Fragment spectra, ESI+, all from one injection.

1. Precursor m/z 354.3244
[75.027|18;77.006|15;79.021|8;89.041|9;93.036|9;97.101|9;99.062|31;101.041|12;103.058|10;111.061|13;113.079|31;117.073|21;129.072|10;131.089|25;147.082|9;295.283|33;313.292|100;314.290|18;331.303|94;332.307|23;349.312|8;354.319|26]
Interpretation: Fragments with one fitting formula: 97.101 C7H13+. Retention 13.0 min.

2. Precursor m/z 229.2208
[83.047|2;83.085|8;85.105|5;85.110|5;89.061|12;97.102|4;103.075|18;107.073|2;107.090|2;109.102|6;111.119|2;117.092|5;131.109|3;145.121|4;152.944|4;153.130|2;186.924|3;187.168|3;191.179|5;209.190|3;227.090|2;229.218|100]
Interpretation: Unassigned. Retention 12.9 min.

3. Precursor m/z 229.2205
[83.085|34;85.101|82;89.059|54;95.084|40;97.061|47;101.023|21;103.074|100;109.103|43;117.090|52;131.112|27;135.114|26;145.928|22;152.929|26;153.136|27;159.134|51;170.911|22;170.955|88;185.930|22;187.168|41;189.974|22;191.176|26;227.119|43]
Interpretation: No annotation. Retention 12.9 min.

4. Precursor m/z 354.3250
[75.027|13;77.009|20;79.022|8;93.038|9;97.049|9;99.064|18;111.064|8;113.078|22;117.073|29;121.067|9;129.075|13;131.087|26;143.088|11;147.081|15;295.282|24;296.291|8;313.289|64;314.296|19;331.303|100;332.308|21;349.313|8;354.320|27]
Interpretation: Fragments with one fitting formula: 131.087 C10H11+. Retention 12.8 min.

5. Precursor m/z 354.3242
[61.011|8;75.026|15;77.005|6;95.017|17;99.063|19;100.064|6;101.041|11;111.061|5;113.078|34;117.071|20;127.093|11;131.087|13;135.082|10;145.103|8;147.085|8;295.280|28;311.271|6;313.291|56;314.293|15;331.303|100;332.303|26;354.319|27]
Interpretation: Fragments with one fitting formula: 117.071 C9H9+. Retention 12.6 min.

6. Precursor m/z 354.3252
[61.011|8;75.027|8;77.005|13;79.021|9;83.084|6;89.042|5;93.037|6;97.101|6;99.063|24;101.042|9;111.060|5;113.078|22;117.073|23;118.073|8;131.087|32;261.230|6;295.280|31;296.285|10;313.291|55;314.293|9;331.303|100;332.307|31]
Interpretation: Fragments with one fitting formula: 131.087 C10H11+, 97.101 C7H13+. Retention 13.0 min.

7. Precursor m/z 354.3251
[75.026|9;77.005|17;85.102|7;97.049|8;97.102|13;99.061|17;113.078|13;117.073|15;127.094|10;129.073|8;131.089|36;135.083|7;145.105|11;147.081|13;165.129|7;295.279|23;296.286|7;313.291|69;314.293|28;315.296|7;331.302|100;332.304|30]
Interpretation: Fragments with one fitting formula: 97.102 C7H13+, 85.102 C6H13+. Retention 13.0 min.

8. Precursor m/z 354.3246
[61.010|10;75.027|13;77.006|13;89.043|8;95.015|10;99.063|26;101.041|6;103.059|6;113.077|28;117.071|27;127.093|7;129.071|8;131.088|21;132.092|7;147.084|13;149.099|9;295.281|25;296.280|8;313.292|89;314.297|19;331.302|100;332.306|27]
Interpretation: Fragments with one fitting formula: 129.071 C10H9+, 117.071 C9H9+. Retention 13.0 min.

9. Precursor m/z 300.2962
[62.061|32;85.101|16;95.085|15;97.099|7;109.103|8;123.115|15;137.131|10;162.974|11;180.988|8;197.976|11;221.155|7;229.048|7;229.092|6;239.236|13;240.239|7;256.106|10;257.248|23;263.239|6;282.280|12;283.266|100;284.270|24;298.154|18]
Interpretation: Fragments with one fitting formula: 85.101 C6H13+, 62.061 C2H8NO+. Retention 12.6 min.

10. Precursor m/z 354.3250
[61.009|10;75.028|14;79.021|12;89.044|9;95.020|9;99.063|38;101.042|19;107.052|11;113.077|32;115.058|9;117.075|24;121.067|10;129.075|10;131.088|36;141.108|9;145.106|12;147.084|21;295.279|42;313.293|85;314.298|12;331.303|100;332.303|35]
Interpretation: Unassigned. Retention 13.1 min.

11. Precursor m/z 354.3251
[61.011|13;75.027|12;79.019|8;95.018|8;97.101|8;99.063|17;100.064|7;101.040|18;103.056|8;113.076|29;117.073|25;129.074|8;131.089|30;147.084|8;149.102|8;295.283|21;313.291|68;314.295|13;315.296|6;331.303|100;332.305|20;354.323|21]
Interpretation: Fragments with one fitting formula: 103.056 C8H7+, 97.101 C7H13+. Retention 12.7 min.

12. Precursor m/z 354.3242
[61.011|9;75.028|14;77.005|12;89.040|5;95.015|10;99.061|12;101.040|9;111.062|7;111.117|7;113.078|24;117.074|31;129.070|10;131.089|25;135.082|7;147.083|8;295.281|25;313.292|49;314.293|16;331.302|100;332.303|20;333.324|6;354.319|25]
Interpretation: Fragments with one fitting formula: 135.082 C9H11O+, 129.070 C10H9+, 111.117 C8H15+, 89.040 C7H5+. Retention 13.0 min.

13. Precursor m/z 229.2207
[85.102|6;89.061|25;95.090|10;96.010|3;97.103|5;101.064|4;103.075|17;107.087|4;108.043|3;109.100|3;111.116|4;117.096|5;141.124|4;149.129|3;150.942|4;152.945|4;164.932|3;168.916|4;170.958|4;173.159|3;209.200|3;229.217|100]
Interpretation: Losses from the precursor: C4H8 to 173.159. Retention 12.9 min.

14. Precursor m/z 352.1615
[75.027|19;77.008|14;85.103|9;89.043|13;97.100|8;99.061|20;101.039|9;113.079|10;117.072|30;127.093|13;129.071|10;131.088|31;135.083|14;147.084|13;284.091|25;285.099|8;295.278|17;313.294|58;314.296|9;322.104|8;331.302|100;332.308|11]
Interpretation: Fragments with one fitting formula: 129.071 C10H9+, 101.039 C8H5+. Retention 13.2 min.

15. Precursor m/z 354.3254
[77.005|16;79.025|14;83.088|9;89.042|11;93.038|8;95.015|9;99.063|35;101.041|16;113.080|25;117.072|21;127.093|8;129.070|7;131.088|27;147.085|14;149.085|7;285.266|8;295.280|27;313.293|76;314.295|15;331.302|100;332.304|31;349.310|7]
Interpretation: Fragments with one fitting formula: 129.070 C10H9+. Retention 13.0 min.

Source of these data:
Mass spectrometer: Maxis II HD Bruker q-TOF
Study design: A spectral library dataset of NIH natural products plate 15 acquired with different MS/MS precursor filtering (isolation) windows from 0.5 to 10 Da. The design tests how window width affects acquisition; blanks are included.
Sample: method: filtering window 5 Da; material: NIH natural products library plate 15
Project: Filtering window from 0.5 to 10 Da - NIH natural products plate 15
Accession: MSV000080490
